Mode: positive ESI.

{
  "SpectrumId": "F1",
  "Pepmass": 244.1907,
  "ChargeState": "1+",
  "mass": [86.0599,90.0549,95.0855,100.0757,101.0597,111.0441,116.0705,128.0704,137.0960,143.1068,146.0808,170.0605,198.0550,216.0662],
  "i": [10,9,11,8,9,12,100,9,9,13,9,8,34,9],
  "ann": ["C4H8NO+","C3H8NO2+","C7H11+","C5H10NO+","C5H9O2+","C6H7O2+","C5H10NO2+","C6H10NO2+","","C8H15O2+","C6H12NO3+ loss of C7H14","","",""]
}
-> Ion C13H26NO3+, likely [M+H]+ of C13H25NO3; structure open. Estimated probability 0.74. Eluted at 3.4 min.
Ranked candidates for C13H25NO3 [M+H]+: Val-C8:0, CCCCCCCC(=O)NC(C(=O)O)C(C)C 0.06; Ala-C10:0, CCCCCCCCCC(=O)NC(C)C(=O)O 0.04; none of these 0.90

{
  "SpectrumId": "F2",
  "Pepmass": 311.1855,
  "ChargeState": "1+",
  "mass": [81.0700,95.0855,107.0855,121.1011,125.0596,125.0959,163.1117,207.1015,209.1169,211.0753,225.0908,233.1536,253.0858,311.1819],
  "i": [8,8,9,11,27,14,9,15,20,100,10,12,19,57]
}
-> Probably not a sample metabolite as such: calcium adduct ion, CaC11H31N2O5+. Estimated probability 0.59. Eluted at 3.2 min.

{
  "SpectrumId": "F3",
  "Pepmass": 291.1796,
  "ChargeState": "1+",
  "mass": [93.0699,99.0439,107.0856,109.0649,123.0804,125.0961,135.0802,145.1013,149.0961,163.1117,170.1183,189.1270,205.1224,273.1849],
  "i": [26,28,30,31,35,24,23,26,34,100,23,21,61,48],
  "ann": ["C7H9+","C5H7O2+","C8H11+","C7H9O+","C8H11O+","","C9H11O+","C11H13+","C10H13O+","C11H15O+","","C13H17O+","C13H17O2+ loss of CH10O4",""]
}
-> Ion C14H27O6+, likely [M+H]+ of C14H26O6; structure open. A better scan would help confirm this. Estimated probability 0.91. Eluted at 3.2 min.

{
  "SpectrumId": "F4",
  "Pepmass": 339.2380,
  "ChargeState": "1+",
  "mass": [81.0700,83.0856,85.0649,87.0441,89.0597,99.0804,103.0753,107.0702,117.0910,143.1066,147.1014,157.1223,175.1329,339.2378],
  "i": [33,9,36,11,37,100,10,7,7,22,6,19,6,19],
  "ann": ["C6H9+","C6H11+","C5H9O+","C4H7O2+","C4H9O2+","C6H11O+","C5H11O2+","C4H11O3+","C6H13O2+","C8H15O2+","C7H15O3+","C9H17O2+","C9H19O3+","C16H35O7+ (precursor)"]
}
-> Ion C16H35O7+, likely [M+H]+ of C16H34O7; structure open. A better scan would help confirm this. Estimated probability 0.80. Eluted at 3.2 min.

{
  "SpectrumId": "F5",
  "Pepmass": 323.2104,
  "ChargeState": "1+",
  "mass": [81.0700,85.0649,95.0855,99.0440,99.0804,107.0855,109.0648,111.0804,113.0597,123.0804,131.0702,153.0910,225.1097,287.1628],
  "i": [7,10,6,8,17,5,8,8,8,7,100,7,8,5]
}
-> By mass alone: 107.0855 C8H11+, 95.0855 C7H11+, 85.0649 C5H9O+, 81.0700 C6H9+. Eluted at 3.2 min.

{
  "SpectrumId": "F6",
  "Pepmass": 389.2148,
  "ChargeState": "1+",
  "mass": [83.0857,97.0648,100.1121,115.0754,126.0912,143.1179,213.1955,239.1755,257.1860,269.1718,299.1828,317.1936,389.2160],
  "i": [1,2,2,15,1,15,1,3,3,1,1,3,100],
  "ann": ["C6H11+","C6H9O+","C6H14N+","C6H11O2+","C7H12NO+","C7H15N2O+","C12H25N2O+","C13H23N2O2+","C13H25N2O3+","","C12H23N6O3+ loss of C3H6O3","C12H25N6O4+ loss of C3H4O2","C15H29N6O6+ (precursor)"]
}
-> Ion C15H29N6O6+, likely [M+H]+ of C15H28N6O6; structure open. A better scan would help confirm this. Estimated probability 0.79. Eluted at 3.4 min.

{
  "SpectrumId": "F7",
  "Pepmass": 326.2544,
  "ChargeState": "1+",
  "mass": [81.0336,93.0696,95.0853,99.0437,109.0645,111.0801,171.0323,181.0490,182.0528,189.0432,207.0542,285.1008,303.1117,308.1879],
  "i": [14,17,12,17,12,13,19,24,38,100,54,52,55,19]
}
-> By mass alone: 95.0853 C7H11+, 93.0696 C7H9+, 81.0336 C5H5O+. Eluted at 3.3 min.

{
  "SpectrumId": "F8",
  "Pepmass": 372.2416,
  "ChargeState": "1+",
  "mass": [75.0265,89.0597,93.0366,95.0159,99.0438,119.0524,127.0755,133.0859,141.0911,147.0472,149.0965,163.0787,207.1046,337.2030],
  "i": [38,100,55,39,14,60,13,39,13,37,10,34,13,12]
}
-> Losses from the precursor: H2O + NH3 to 337.2030. By mass alone: 149.0965 C10H13O+, 141.0911 C8H13O2+, 127.0755 C7H11O2+, 89.0597 C4H9O2+. Possible markers: 89.0597 (polyethylene glycol unit). Eluted at 3.3 min.

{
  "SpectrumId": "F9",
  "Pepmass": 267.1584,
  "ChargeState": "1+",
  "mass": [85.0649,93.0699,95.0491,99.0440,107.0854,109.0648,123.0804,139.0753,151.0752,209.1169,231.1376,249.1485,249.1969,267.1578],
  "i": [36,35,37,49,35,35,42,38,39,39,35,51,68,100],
  "ann": ["C5H9O+","C7H9+","C6H7O+","C5H7O2+","C8H11+","C7H9O+","C8H11O+","C8H11O2+","C9H11O2+","C12H17O3+ loss of C3H6O","C15H19O2+ loss of 2 H2O","C15H21O3+ loss of H2O","","C15H23O4+ (precursor)"]
}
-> The ion is C15H23O4+. Estimated probability 1.00. Eluted at 3.4 min.

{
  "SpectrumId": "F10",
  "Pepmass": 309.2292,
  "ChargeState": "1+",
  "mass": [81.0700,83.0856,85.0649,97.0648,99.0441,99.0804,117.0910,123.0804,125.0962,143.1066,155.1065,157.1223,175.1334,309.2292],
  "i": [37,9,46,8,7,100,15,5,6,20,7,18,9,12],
  "ann": ["C6H9+","C6H11+","C5H9O+","C6H9O+","C5H7O2+","C6H11O+","C6H13O2+","C8H11O+","","C8H15O2+","C9H15O2+","C9H17O2+","C9H19O3+","C15H33O6+ (precursor)"]
}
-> Best ion formula, uncertain: C15H33O6+. A better scan would help confirm this. Estimated probability 0.59. Eluted at 3.3 min.

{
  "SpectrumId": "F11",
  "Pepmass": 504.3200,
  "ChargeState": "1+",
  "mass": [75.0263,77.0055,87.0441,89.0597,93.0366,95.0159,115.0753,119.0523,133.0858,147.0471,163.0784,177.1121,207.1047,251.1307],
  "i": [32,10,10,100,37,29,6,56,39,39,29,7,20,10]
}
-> By mass alone: 89.0597 C4H9O2+, 87.0441 C4H7O2+. Possible markers: 89.0597 (polyethylene glycol unit). Eluted at 3.5 min.

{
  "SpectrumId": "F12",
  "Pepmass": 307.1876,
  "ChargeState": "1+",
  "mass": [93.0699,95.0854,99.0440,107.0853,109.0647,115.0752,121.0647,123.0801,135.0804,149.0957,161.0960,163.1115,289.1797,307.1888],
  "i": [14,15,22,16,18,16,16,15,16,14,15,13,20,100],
  "ann": ["C7H9+","C7H11+","C5H7O2+","C8H11+","C7H9O+","C6H11O2+","C8H9O+","C8H11O+","C9H11O+","C10H13O+","C11H13O+","C11H15O+","","C16H28NaO4+ (precursor)"]
}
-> Best ion formula, uncertain: C16H28NaO4+. This spectrum alone may not be enough to confirm it. Estimated probability 0.66. Eluted at 3.5 min.

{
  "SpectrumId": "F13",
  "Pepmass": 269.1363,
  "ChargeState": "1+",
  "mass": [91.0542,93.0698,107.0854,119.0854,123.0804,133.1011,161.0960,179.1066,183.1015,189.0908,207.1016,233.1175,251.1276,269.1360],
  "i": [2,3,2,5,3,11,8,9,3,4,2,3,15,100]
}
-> By mass alone: 133.1011 C10H13+, 119.0854 C9H11+, 107.0854 C8H11+, 93.0698 C7H9+, 91.0542 C7H7+. Possible markers: 91.0542 (benzyl or tropylium). Eluted at 3.3 min.

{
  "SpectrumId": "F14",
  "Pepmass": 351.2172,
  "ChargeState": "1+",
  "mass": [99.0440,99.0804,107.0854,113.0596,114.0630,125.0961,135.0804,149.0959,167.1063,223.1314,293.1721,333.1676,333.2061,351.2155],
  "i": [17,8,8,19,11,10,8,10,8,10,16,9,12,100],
  "ann": ["C5H7O2+","C6H11O+","C8H11+","C6H9O2+","","","C9H11O+","C10H13O+","C10H15O2+","C13H19O3+","","","C20H29O4+ loss of H2O","C20H31O5+ (precursor)"]
}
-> The ion is C20H31O5+. A better scan would help confirm this. Estimated probability 0.97. Eluted at 3.2 min.

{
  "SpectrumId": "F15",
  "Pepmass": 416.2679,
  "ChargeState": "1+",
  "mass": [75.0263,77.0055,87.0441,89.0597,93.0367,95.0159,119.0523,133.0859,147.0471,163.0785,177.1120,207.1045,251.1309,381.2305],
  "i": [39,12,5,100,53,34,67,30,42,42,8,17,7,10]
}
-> By mass alone: 89.0597 C4H9O2+, 87.0441 C4H7O2+. Possible markers: 89.0597 (polyethylene glycol unit). Eluted at 3.4 min.

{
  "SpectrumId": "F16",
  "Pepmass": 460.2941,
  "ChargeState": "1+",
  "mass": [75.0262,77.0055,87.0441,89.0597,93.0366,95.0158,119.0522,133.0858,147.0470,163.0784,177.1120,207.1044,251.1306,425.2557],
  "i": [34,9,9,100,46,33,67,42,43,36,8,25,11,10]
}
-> Losses from the precursor: H2O + NH3 to 425.2557. By mass alone: 89.0597 C4H9O2+, 87.0441 C4H7O2+. Possible markers: 89.0597 (polyethylene glycol unit). Eluted at 3.5 min.

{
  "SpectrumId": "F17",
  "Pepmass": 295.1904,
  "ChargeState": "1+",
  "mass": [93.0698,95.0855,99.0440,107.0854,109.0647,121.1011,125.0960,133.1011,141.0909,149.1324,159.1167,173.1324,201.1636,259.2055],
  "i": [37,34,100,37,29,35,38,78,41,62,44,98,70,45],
  "ann": ["C7H9+","C7H11+","C5H7O2+","C8H11+","C7H9O+","C9H13+","","C10H13+","C8H13O2+","C11H17+","C12H15+","C13H17+","C15H21+ loss of C2H6O4",""]
}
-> Ion C17H27O4+, likely [M+H]+ of C17H26O4; structure open. Estimated probability 0.82. Eluted at 3.2 min.

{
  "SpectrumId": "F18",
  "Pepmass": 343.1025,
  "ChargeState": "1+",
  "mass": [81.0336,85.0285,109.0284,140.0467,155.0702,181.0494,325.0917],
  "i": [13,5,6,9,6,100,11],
  "ann": ["C5H5O+","C4H5O2+","C6H5O2+","","C8H11O3+","C9H9O4+","C15H17O8+ loss of H2O"]
}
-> Tentatively COc1cc(C(=O)OCC2OC(O)C(O)C(O)C2O)cc(OC)c1O or a related isomer (C15H20O10, [M+H-H2O]+). Likely class: Tannins. Estimated probability 0.59. Eluted at 3.2 min.
Ranked candidates for C15H20O10 [M+H-H2O]+: COc1cc(C(=O)OCC2OC(O)C(O)C(O)C2O)cc(OC)c1O 0.59; Benzoic acid + 1O, 2MeO, O-Hex, COc1cc(C(=O)OC2OC(CO)C(O)C(O)C2O)cc(OC)c1O 0.05; none of these 0.36

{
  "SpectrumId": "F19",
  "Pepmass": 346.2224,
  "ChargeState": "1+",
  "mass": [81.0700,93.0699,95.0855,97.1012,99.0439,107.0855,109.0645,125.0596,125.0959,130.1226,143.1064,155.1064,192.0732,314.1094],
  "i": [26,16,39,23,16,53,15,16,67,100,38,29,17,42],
  "ann": ["C6H9+","C7H9+","C7H11+","C7H13+","C5H7O2+","C8H11+","C7H9O+","C7H9O2+","","","C8H15O2+","C9H15O2+","",""]
}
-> The ion is C17H32NO6+. A better scan would help confirm this. Estimated probability 0.91. Eluted at 3.4 min.

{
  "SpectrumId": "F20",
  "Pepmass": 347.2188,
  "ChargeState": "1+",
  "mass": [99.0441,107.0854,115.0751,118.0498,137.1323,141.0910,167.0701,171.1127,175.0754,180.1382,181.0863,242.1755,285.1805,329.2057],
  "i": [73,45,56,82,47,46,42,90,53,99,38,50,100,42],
  "ann": ["C5H7O2+","C8H11+","C6H11O2+","C4H8NO3+","C10H17+","C8H13O2+","C9H11O3+","C8H15N2O2+","C11H11O2+","C11H18NO+","C10H13O3+","C13H24NO3+","C14H25N2O4+ loss of C2H6O2","C16H29N2O5+ loss of H2O"]
}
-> Best ion formula, uncertain: C16H31N2O6+. Estimated probability 0.56. Eluted at 3.3 min.
Ranked candidates for C16H30N2O6 [M+H]+: CC1(C)CC(NC(=O)OCCO)CC(C)(CNC(=O)OCCO)C1 0.43; none of these 0.57

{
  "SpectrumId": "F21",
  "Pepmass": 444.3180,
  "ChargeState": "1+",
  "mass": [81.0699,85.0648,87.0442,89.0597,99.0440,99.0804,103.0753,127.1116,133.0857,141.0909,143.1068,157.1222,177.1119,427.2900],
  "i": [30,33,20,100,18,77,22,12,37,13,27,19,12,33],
  "ann": ["C6H9+","C5H9O+","C4H7O2+","C4H9O2+","C5H7O2+","C6H11O+","C5H11O2+","C8H15O+","C6H13O3+","C8H13O2+","C8H15O2+","C9H17O2+","C8H17O4+","C20H43O9+ loss of NH3"]
}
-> Best ion formula, uncertain: C20H46NO9+. Estimated probability 0.80. Eluted at 3.4 min.

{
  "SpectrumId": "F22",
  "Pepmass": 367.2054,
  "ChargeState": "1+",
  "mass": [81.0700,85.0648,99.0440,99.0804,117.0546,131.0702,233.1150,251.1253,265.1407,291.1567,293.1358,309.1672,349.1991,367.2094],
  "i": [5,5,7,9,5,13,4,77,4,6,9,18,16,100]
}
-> By mass alone: 117.0546 C5H9O3+, 81.0700 C6H9+. Eluted at 3.4 min.

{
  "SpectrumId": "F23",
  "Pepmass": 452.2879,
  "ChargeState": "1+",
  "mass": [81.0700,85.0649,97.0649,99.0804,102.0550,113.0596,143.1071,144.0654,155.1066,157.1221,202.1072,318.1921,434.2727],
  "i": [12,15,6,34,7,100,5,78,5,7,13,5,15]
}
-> By mass alone: 144.0654 C6H10NO3+, 102.0550 C4H8NO2+, 97.0649 C6H9O+, 85.0649 C5H9O+, 81.0700 C6H9+. Formula candidates: C21H42NO9+ (score 0.40, explains 100%). Eluted at 3.5 min.

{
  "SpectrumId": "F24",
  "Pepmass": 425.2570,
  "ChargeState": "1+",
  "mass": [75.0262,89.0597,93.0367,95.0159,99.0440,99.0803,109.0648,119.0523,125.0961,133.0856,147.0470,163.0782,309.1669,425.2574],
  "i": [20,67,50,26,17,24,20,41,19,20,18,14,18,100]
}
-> Formula candidates: C20H41O7S+ (score 0.79, explains 95%). The first would be C20H40O7S as [M+H]+. Assuming C20H41O7S+: fragments: 163.0782 C7H15O2S+, 147.0470 C6H11O2S+, 133.0856 C6H13O3+, 119.0523 C5H11OS+, 109.0648 C7H9O+, 99.0803 C6H11O+, 99.0440 C5H7O2+, 95.0159 C2H7O2S+, 93.0367 C3H9OS+, 89.0597 C4H9O2+, 75.0262 C3H7S+. Eluted at 3.5 min.

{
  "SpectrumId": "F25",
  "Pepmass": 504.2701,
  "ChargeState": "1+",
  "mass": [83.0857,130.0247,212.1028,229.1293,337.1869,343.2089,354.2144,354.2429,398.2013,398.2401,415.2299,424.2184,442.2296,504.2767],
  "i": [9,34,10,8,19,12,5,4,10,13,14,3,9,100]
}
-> By mass alone: 83.0857 C6H11+. Eluted at 3.4 min.

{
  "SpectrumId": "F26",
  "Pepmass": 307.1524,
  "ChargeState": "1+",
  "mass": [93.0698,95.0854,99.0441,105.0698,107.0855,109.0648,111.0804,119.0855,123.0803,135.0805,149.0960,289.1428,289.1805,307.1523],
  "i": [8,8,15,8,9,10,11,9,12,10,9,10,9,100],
  "ann": ["C7H9+","C7H11+","C5H7O2+","C8H9+","C8H11+","C7H9O+","C7H11O+","C9H11+","C8H11O+","C9H11O+","C10H13O+","","","C15H24NaO5+ (precursor)"]
}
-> Ion C15H24NaO5+, likely [M+Na]+ of C15H24O5; structure open. Estimated probability 0.85. Eluted at 3.2 min.

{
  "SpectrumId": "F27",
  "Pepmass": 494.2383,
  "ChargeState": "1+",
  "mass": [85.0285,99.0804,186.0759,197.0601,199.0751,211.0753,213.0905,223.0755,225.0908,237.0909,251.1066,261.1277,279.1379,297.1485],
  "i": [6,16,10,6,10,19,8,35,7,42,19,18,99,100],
  "ann": ["C4H5O2+","C6H11O+","C8H12NO4+","C13H9O2+","C13H11O2+","C14H11O2+","C14H13O2+","C15H11O2+","C15H13O2+","C16H13O2+","C17H15O2+","C19H17O+","","C19H21O3+"]
}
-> Tentatively OCC1OC(OC2CCc3ccc(O)c(c3)-c3cc(ccc3O)CCC(O)C2)C(O)C(O)C1O or a related isomer (C25H32O9, [M+NH4]+). Estimated probability 0.51. Eluted at 3.3 min.
Ranked candidates for C25H32O9 [M+NH4]+: OCC1OC(OC2CCc3ccc(O)c(c3)-c3cc(ccc3O)CCC(O)C2)C(O)C(O)C1O 0.26; none of these 0.74

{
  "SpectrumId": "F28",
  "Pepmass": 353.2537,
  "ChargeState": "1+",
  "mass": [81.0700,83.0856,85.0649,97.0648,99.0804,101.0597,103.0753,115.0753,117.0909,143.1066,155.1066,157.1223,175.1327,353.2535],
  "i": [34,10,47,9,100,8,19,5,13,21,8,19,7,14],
  "ann": ["C6H9+","C6H11+","C5H9O+","C6H9O+","C6H11O+","C5H9O2+","C5H11O2+","C6H11O2+","C6H13O2+","C8H15O2+","C9H15O2+","C9H17O2+","C9H19O3+","C17H37O7+ (precursor)"]
}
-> Ion C17H37O7+, likely [M+H]+ of C17H36O7; structure open. Likely class: Organooxygen compounds. A better scan would help confirm this. Estimated probability 0.85. Eluted at 3.5 min.
Ranked candidates for C17H36O7 [M+H]+: CC(O)COC(C)COC(C)COC(C)COC(C)COCCO (in silico) 0.05; CC(CO)OCC(C)OCC(C)OCC(C)OCC(C)OCCO (in silico) 0.05; none of these 0.90

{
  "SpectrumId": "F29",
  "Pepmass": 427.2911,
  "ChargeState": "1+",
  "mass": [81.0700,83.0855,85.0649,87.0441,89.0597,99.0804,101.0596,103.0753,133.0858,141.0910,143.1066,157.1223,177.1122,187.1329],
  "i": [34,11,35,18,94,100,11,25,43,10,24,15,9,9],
  "ann": ["C6H9+","C6H11+","C5H9O+","C4H7O2+","C4H9O2+","C6H11O+","C5H9O2+","C5H11O2+","C6H13O3+","C8H13O2+","C8H15O2+","C9H17O2+","C8H17O4+","C10H19O3+"]
}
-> Ion C20H43O9+, likely [M+H]+ of C20H42O9; structure open. Likely class: Organooxygen compounds. A better scan would help confirm this. Estimated probability 0.84. Eluted at 3.4 min.

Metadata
Study organism: Homo sapiens
MS platform: Q Exactive
Material: surface swab
Extract: ethanol
Setting: house
Project: Homechem LCMS data
MassIVE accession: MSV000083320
